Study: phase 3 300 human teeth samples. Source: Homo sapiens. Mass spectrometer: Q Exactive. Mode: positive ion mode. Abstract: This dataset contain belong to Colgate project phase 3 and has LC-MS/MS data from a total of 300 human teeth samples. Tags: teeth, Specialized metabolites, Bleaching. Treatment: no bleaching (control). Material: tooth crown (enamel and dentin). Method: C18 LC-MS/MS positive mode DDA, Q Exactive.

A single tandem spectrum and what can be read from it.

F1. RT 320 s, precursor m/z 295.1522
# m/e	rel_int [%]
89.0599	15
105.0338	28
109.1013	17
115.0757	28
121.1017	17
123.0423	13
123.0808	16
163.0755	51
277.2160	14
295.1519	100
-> Likely formula C14H24O5 ([M+Na]+, ion C14H24NaO5+). Another ion of the same compound would help confirm this.
Annotated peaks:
  295.1519 = C14H24NaO5+ (precursor)
  123.0808 = C8H11O+
  123.0423 = C5H8NaO2+
  121.1017 = C9H13+
  115.0757 = C6H11O2+
  109.1013 = C8H13+
  105.0338 = C7H5O+
  89.0599 = C4H9O2+
